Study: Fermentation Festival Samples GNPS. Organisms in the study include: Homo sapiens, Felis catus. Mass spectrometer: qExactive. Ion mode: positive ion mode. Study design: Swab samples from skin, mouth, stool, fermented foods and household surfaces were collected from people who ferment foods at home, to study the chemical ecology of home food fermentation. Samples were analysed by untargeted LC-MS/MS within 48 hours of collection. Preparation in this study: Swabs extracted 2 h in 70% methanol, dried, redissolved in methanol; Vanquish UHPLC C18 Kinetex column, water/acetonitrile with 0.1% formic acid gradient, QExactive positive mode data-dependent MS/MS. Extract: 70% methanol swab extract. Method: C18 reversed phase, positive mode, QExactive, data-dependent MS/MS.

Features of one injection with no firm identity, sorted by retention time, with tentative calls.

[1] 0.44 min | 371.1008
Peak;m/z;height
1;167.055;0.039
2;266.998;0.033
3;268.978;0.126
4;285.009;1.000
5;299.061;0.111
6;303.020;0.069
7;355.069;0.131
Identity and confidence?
Reads as siloxane background ion.

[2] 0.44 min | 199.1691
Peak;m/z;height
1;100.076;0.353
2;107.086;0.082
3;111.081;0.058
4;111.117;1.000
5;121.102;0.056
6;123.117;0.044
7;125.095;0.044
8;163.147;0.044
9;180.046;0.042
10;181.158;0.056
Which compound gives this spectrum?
Fragments with one fitting formula: 111.117 C8H15+, 111.081 C7H11O+.

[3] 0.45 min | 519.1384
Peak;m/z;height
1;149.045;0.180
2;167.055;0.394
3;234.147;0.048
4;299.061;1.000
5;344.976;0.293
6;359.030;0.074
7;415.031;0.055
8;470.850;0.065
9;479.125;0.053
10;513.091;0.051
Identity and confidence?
Reads as siloxane background ion.

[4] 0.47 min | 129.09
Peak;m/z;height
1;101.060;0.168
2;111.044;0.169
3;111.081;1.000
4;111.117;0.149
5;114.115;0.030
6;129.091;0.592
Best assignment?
Fragments with one fitting formula: 111.081 C7H11O+, 101.060 C5H9O2+.

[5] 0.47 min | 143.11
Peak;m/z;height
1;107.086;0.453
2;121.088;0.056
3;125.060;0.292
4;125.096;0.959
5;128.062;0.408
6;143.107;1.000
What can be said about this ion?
Not annotated.

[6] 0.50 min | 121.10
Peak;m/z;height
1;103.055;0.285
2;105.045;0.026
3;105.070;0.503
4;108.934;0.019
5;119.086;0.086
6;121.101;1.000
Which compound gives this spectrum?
Fragments with one fitting formula: 119.086 C9H11+, 105.070 C8H9+.

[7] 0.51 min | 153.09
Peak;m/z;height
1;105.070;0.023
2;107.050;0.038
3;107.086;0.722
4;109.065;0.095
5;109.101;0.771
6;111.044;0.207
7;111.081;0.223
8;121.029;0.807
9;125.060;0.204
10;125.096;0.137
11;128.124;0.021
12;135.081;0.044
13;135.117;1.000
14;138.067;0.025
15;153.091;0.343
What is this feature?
Fragments with one fitting formula: 125.096 C8H13O+, 125.060 C7H9O2+, 111.081 C7H11O+, 111.044 C6H7O2+, 109.101 C8H13+, 109.065 C7H9O+, 107.086 C8H11+.

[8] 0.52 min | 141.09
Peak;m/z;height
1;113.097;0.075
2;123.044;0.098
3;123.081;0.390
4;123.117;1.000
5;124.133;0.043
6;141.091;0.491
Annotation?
Fragments with one fitting formula: 123.081 C8H11O+, 113.097 C7H13O+.

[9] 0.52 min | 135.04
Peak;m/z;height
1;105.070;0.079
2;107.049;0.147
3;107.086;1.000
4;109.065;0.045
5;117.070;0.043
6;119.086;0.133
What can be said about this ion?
Unassigned.

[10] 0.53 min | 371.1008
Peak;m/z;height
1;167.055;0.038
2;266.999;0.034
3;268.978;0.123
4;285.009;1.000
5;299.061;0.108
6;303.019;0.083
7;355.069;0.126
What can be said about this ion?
Reads as siloxane background ion.

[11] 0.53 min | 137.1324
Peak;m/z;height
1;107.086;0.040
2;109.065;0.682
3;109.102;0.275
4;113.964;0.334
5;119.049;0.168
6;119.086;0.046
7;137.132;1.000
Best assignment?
Fragments with one fitting formula: 109.102 C8H13+, 107.086 C8H11+.

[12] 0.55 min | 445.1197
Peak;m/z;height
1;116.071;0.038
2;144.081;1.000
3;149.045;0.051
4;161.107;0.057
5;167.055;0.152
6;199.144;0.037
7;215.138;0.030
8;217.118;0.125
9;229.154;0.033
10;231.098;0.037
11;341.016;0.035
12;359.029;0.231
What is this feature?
Fragments with one fitting formula: 161.107 C10H13N2+, 144.081 C10H10N+.

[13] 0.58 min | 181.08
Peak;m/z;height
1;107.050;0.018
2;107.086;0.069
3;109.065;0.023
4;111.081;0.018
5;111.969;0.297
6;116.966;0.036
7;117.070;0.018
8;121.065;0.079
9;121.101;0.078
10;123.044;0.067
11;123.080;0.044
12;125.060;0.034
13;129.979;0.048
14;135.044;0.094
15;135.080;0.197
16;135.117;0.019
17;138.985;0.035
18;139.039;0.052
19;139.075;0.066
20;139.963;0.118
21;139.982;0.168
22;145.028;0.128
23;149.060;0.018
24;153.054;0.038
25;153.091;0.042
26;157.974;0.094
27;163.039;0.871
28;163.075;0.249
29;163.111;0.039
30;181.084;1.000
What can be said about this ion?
Fragments with one fitting formula: 107.086 C8H11+.

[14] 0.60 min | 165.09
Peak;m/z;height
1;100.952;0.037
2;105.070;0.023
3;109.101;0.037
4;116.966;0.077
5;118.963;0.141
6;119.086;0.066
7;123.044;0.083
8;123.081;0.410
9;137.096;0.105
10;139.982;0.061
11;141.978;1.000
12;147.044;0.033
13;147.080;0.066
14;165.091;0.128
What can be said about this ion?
Fragments with one fitting formula: 137.096 C9H13O+, 123.081 C8H11O+, 123.044 C7H7O2+, 119.086 C9H11+.

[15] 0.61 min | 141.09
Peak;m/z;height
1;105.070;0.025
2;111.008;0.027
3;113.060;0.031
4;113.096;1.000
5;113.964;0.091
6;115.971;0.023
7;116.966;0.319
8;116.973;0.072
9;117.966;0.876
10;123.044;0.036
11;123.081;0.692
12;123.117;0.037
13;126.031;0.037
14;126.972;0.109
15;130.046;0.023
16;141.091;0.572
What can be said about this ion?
Fragments with one fitting formula: 123.081 C8H11O+, 113.096 C7H13O+.

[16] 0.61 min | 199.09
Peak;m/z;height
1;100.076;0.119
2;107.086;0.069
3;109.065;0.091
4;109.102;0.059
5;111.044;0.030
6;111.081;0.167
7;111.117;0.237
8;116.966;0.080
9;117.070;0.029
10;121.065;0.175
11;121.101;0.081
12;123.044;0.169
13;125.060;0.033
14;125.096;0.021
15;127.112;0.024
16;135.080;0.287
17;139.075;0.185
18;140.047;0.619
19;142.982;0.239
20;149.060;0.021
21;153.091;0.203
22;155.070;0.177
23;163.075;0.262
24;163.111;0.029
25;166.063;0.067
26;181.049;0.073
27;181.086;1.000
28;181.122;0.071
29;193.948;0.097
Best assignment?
Fragments with one fitting formula: 135.080 C9H11O+, 121.065 C8H9O+, 111.117 C8H15+, 111.081 C7H11O+, 109.102 C8H13+, 109.065 C7H9O+, 107.086 C8H11+, 100.076 C5H10NO+.
